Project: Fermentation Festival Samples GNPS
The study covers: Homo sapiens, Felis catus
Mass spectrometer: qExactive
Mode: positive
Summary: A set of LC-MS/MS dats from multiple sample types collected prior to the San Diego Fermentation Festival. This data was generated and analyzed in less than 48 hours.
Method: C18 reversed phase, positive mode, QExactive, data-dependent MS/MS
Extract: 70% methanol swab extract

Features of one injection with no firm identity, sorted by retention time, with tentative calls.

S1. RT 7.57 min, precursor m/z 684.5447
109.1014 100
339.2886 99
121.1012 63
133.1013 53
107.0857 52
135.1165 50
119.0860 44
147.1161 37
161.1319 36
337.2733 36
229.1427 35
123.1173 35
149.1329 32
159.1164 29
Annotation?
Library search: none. No confident formula. Fragments with one fitting formula: 161.1319 C12H17+, 147.1161 C11H15+, 135.1165 C10H15+, 133.1013 C10H13+, 123.1173 C9H15+, 119.0860 C9H11+, 109.1014 C8H13+, 107.0857 C8H11+.

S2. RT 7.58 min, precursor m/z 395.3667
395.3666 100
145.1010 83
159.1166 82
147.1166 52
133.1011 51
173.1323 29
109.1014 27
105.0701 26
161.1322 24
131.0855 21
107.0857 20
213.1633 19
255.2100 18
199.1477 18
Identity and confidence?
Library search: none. No confident formula. Fragments with one fitting formula: 173.1323 C13H17+, 161.1322 C12H17+, 159.1166 C12H15+, 147.1166 C11H15+, 145.1010 C11H13+, 133.1011 C10H13+, 109.1014 C8H13+, 105.0701 C8H9+.

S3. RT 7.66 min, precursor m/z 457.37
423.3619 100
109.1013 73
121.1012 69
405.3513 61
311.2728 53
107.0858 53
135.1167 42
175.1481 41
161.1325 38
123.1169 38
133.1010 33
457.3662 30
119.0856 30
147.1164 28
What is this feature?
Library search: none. No confident formula. Fragments with one fitting formula: 161.1325 C12H17+, 147.1164 C11H15+, 135.1167 C10H15+, 133.1010 C10H13+, 123.1169 C9H15+, 119.0856 C9H11+, 109.1013 C8H13+, 107.0858 C8H11+.

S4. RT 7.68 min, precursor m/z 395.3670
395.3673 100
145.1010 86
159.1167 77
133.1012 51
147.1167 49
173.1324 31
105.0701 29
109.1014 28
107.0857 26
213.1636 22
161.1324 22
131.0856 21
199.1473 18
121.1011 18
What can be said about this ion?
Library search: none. No confident formula. Fragments with one fitting formula: 173.1324 C13H17+, 159.1167 C12H15+, 147.1167 C11H15+, 145.1010 C11H13+, 133.1012 C10H13+, 109.1014 C8H13+, 107.0857 C8H11+, 105.0701 C8H9+.

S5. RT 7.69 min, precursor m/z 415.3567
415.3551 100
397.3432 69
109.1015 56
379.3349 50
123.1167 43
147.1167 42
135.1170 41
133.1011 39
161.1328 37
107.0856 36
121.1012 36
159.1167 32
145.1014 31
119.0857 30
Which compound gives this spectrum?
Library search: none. No confident formula. Fragments with one fitting formula: 161.1328 C12H17+, 159.1167 C12H15+, 147.1167 C11H15+, 135.1170 C10H15+, 133.1011 C10H13+, 123.1167 C9H15+, 109.1015 C8H13+, 107.0856 C8H11+.

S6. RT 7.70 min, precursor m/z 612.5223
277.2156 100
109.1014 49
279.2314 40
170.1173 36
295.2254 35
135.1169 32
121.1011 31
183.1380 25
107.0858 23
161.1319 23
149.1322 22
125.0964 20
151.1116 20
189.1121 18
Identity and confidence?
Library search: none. No confident formula. Fragments with one fitting formula: 170.1173 C9H16NO2+, 161.1319 C12H17+, 151.1116 C10H15O+, 149.1322 C11H17+, 135.1169 C10H15+, 125.0964 C8H13O+, 109.1014 C8H13+, 107.0858 C8H11+.

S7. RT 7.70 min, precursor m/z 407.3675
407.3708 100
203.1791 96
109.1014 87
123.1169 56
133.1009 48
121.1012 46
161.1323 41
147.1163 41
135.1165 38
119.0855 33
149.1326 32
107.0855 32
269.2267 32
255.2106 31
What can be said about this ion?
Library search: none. No confident formula. Fragments with one fitting formula: 161.1323 C12H17+, 149.1326 C11H17+, 147.1163 C11H15+, 135.1165 C10H15+, 133.1009 C10H13+, 123.1169 C9H15+, 119.0855 C9H11+, 109.1014 C8H13+.

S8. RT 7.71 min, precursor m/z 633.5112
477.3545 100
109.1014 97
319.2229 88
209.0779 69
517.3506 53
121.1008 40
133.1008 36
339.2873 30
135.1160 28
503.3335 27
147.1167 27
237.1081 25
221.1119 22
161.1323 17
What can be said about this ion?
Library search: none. No confident formula. Fragments with one fitting formula: 161.1323 C12H17+, 147.1167 C11H15+, 133.1008 C10H13+, 109.1014 C8H13+.

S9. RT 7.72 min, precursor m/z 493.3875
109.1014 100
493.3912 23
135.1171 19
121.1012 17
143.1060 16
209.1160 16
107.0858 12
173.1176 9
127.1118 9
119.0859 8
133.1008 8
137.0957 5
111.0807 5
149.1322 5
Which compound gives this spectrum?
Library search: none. No confident formula. Fragments with one fitting formula: 173.1176 C9H17O3+, 135.1171 C10H15+, 133.1008 C10H13+, 127.1118 C8H15O+, 119.0859 C9H11+, 111.0807 C7H11O+, 109.1014 C8H13+, 107.0858 C8H11+.

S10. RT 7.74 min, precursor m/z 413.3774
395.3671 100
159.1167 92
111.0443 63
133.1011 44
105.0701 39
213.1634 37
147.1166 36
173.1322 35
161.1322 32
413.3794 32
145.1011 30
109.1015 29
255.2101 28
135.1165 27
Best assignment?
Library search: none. No confident formula. Fragments with one fitting formula: 173.1322 C13H17+, 161.1322 C12H17+, 159.1167 C12H15+, 147.1166 C11H15+, 145.1011 C11H13+, 133.1011 C10H13+, 111.0443 C6H7O2+, 105.0701 C8H9+.

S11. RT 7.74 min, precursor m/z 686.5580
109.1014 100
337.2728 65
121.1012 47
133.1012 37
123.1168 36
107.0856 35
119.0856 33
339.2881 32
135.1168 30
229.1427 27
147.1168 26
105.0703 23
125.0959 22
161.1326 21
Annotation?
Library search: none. No confident formula. Fragments with one fitting formula: 147.1168 C11H15+, 135.1168 C10H15+, 133.1012 C10H13+, 123.1168 C9H15+, 119.0856 C9H11+, 109.1014 C8H13+, 107.0856 C8H11+, 105.0703 C8H9+.

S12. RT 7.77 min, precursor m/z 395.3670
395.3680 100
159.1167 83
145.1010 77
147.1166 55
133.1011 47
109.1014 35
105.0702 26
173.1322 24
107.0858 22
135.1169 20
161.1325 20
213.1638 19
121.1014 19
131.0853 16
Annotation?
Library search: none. No confident formula. Fragments with one fitting formula: 173.1322 C13H17+, 159.1167 C12H15+, 147.1166 C11H15+, 145.1010 C11H13+, 133.1011 C10H13+, 109.1014 C8H13+, 107.0858 C8H11+, 105.0702 C8H9+.

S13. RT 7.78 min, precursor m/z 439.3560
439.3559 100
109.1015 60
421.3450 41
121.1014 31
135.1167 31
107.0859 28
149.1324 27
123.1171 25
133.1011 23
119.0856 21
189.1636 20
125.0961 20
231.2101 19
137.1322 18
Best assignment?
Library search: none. No confident formula. Fragments with one fitting formula: 149.1324 C11H17+, 135.1167 C10H15+, 133.1011 C10H13+, 125.0961 C8H13O+, 123.1171 C9H15+, 119.0856 C9H11+, 109.1015 C8H13+, 107.0859 C8H11+.

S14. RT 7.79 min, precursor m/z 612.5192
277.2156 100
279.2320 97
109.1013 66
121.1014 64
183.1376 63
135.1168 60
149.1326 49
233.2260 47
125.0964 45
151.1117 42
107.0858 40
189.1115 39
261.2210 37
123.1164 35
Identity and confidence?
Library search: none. No confident formula. Fragments with one fitting formula: 151.1117 C10H15O+, 149.1326 C11H17+, 135.1168 C10H15+, 125.0964 C8H13O+, 123.1164 C9H15+, 109.1013 C8H13+, 107.0858 C8H11+.

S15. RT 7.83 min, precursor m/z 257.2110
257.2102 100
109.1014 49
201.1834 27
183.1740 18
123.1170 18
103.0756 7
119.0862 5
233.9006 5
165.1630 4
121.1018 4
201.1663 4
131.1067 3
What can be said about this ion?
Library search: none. No confident formula. Fragments with one fitting formula: 165.1630 C12H21+, 131.1067 C7H15O2+, 123.1170 C9H15+, 109.1014 C8H13+, 103.0756 C5H11O2+.

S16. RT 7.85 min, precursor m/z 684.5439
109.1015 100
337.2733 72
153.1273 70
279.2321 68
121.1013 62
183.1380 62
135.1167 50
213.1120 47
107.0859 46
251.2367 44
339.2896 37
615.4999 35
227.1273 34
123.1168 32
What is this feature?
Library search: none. No confident formula. Fragments with one fitting formula: 153.1273 C10H17O+, 135.1167 C10H15+, 123.1168 C9H15+, 109.1015 C8H13+, 107.0859 C8H11+.

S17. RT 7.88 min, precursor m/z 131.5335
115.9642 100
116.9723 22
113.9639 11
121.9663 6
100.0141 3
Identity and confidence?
Likely inorganic or metal-containing ion. (p = 0.80)

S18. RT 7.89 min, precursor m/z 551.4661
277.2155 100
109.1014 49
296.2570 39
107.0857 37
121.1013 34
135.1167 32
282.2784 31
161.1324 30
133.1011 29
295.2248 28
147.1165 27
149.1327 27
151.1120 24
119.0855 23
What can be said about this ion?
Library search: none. No confident formula. Fragments with one fitting formula: 161.1324 C12H17+, 151.1120 C10H15O+, 149.1327 C11H17+, 147.1165 C11H15+, 135.1167 C10H15+, 133.1011 C10H13+, 109.1014 C8H13+, 107.0857 C8H11+.

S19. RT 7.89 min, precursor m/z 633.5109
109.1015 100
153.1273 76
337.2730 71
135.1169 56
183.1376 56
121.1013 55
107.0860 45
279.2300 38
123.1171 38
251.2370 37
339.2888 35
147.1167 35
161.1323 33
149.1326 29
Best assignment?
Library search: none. No confident formula. Fragments with one fitting formula: 161.1323 C12H17+, 153.1273 C10H17O+, 149.1326 C11H17+, 147.1167 C11H15+, 135.1169 C10H15+, 123.1171 C9H15+, 109.1015 C8H13+, 107.0860 C8H11+.

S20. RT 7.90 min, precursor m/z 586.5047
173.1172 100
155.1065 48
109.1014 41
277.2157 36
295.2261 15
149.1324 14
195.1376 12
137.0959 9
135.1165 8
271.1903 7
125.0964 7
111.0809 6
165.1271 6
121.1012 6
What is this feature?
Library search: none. No confident formula. Fragments with one fitting formula: 173.1172 C9H17O3+, 155.1065 C9H15O2+, 149.1324 C11H17+, 137.0959 C9H13O+, 135.1165 C10H15+, 125.0964 C8H13O+, 111.0809 C7H11O+, 109.1014 C8H13+.

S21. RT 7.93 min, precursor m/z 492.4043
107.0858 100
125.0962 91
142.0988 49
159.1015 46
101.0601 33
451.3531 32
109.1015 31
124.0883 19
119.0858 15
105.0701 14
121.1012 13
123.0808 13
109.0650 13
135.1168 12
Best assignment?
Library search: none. No confident formula. Fragments with one fitting formula: 159.1015 C8H15O3+, 125.0962 C8H13O+, 123.0808 C8H11O+, 119.0858 C9H11+, 109.1015 C8H13+, 107.0858 C8H11+, 105.0701 C8H9+, 101.0601 C5H9O2+.

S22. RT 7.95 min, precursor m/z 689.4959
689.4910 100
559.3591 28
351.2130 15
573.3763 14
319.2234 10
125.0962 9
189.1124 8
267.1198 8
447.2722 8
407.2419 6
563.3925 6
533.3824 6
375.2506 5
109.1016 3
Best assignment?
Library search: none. No confident formula. Fragments with one fitting formula: 125.0962 C8H13O+, 109.1016 C8H13+.

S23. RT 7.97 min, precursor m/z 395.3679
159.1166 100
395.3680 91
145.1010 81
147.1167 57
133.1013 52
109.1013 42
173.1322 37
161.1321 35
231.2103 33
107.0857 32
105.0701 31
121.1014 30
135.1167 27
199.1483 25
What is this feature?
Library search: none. No confident formula. Fragments with one fitting formula: 173.1322 C13H17+, 161.1321 C12H17+, 159.1166 C12H15+, 147.1167 C11H15+, 145.1010 C11H13+, 133.1013 C10H13+, 109.1013 C8H13+, 107.0857 C8H11+.

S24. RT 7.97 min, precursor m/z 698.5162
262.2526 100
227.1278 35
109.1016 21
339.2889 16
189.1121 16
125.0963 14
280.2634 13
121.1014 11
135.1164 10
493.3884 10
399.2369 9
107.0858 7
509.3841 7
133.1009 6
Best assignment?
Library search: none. No confident formula. Fragments with one fitting formula: 135.1164 C10H15+, 133.1009 C10H13+, 125.0963 C8H13O+, 109.1016 C8H13+, 107.0858 C8H11+.

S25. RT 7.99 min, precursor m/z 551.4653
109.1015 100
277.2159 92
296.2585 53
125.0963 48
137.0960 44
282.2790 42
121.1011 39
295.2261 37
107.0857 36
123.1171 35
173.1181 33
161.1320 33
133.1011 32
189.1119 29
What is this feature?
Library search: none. No confident formula. Fragments with one fitting formula: 161.1320 C12H17+, 137.0960 C9H13O+, 133.1011 C10H13+, 125.0963 C8H13O+, 123.1171 C9H15+, 109.1015 C8H13+, 107.0857 C8H11+.

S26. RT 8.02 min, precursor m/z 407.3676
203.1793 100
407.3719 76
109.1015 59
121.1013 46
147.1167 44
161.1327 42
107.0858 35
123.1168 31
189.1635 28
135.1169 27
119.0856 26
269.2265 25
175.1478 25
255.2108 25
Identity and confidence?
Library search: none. No confident formula. Fragments with one fitting formula: 161.1327 C12H17+, 147.1167 C11H15+, 135.1169 C10H15+, 123.1168 C9H15+, 119.0856 C9H11+, 109.1015 C8H13+, 107.0858 C8H11+.

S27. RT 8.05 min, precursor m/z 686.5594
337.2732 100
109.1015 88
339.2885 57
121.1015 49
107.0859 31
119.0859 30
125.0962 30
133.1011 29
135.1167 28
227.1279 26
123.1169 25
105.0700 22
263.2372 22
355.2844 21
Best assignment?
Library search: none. No confident formula. Fragments with one fitting formula: 135.1167 C10H15+, 133.1011 C10H13+, 125.0962 C8H13O+, 123.1169 C9H15+, 119.0859 C9H11+, 109.1015 C8H13+, 107.0859 C8H11+, 105.0700 C8H9+.

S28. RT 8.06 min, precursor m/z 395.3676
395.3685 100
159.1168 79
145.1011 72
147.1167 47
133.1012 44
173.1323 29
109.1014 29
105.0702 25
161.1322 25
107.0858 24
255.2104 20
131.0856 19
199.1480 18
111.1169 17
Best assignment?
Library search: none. No confident formula. Fragments with one fitting formula: 173.1323 C13H17+, 161.1322 C12H17+, 159.1168 C12H15+, 147.1167 C11H15+, 145.1011 C11H13+, 133.1012 C10H13+, 109.1014 C8H13+, 105.0702 C8H9+.

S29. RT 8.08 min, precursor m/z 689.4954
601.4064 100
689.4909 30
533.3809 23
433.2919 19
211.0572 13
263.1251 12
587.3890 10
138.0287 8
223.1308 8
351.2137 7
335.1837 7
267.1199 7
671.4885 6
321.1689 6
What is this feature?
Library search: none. No confident formula.
